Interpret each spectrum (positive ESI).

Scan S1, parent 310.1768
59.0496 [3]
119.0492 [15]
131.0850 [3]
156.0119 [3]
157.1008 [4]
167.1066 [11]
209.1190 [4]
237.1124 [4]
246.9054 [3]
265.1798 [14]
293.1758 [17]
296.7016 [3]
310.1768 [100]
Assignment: Tentative composition C15H24N3O4+. This scan alone may not settle the call. Elutes at 5.3 min.

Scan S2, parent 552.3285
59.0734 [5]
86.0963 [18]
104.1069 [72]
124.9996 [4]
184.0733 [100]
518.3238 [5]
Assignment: A weak lead: LPC 18:2;O2, C26H50NO9P, [M+H]+. Elutes at 5.2 min.
Peak assignments: 86.0963 C5H12N+; 104.1069 C5H14NO+; 184.0733 C5H15NO4P+

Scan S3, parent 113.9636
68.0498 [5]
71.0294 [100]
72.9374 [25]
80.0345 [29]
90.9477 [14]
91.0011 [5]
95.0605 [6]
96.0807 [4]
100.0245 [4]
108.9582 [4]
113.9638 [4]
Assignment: Reads as iron adduct ion (FeC2H4NO+). This scan alone may not settle the call. Elutes at 5.3 min.

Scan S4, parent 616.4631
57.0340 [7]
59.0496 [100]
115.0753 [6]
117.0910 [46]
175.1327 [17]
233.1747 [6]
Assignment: [M+NH4]+ of C30H62O11; best candidate, uncertain: PPG (10), CC(O)COC(C)COC(C)COC(C)COC(C)COC(C)COC(C)COC(C)COC(C)COC(C)CO. Class: Organooxygen compounds. Elutes at 5.3 min.
Peak assignments: 57.0340 C3H5O+; 59.0496 C3H7O+; 115.0753 C6H11O2+; 117.0910 C6H13O2+; 175.1327 C9H19O3+; 233.1747 C12H25O4+
Structure candidates for C30H62O11 [M+NH4]+, most likely first: 68% PPG (10), CC(O)COC(C)COC(C)COC(C)COC(C)COC(C)COC(C)COC(C)COC(C)COC(C)CO; 6% CC(O)COC(C)COC(C)COC(C)COC(C)COCC(C)OCC(C)OCC(C)OCC(C)OCC(C)O; 26% other

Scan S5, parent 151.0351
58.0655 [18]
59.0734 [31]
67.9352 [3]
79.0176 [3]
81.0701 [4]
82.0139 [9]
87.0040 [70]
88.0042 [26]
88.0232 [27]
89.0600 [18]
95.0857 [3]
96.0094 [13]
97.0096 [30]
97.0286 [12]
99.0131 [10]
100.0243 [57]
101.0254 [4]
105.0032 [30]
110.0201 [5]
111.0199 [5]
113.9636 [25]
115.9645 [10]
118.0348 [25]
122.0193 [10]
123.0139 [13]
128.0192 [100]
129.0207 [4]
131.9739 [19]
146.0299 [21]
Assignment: Reads as magnesium adduct ion (MgC5H7N2O2+). Elutes at 5.3 min.

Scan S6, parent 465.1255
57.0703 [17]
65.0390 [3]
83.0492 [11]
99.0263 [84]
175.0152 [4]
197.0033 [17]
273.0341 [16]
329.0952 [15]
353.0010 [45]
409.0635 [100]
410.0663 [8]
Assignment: Mass differences fit C4H8 to 409.0635. Small ions: 83.0492 C5H7O+, 57.0703 C4H9+. Elutes at 5.3 min.

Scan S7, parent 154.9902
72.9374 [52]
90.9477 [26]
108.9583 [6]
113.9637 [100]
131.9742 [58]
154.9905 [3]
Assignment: Likely inorganic or metal-containing ion. Elutes at 5.2 min.

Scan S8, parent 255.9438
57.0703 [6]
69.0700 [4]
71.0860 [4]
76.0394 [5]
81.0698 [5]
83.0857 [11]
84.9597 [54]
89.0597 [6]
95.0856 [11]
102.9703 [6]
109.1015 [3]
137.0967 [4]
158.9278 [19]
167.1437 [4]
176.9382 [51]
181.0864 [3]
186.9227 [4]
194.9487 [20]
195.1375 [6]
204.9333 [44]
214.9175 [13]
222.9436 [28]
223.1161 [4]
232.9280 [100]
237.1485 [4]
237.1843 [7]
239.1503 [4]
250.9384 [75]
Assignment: Likely inorganic or metal-containing ion. Elutes at 5.2 min.

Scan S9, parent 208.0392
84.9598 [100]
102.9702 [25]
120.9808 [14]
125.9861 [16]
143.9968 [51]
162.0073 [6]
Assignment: Reads as calcium adduct ion (CaC7H10N3O2+). Elutes at 5.2 min.

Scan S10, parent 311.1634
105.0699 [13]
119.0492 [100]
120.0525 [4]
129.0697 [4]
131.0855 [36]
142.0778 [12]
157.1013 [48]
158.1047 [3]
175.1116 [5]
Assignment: Tentative composition C20H23O3+. This scan alone may not settle the call. Elutes at 5.2 min.
Peak assignments: 105.0699 C8H9+; 119.0492 C8H7O+ (loss of C12H16O2); 131.0855 C10H11+ (loss of C10H12O3); 142.0778 C11H10+•; 157.1013 C12H13+ (loss of C8H10O3); 175.1116 C12H15O+ (loss of C8H8O2)

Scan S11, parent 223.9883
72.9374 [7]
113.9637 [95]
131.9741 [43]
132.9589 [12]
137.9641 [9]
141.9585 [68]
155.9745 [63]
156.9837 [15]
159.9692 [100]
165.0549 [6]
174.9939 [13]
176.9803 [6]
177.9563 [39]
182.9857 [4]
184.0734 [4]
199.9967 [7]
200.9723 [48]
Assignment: Likely inorganic or metal-containing ion. Elutes at 5.2 min.

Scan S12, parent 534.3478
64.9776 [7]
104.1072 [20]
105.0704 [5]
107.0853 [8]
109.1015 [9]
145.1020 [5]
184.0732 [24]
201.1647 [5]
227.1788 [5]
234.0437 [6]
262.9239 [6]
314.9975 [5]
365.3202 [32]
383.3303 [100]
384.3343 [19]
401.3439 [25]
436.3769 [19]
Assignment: Tentative composition C27H52NO7S+. This scan alone may not settle the call. Elutes at 5.2 min.

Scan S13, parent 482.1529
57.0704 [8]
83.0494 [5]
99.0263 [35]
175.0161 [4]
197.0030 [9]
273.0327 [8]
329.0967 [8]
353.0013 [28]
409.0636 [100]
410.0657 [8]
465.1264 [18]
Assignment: Mass differences fit NH3 to 465.1264. Small ions: 57.0704 C4H9+. Elutes at 5.3 min.

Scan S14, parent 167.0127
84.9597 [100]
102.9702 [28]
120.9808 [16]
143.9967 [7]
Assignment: Likely inorganic or metal-containing ion. Elutes at 5.4 min.

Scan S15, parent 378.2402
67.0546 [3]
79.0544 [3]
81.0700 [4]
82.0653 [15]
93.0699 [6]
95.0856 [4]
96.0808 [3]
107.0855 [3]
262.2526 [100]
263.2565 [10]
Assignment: Ion formula C18H37NO5P+; adduct and structure open. Elutes at 5.2 min.
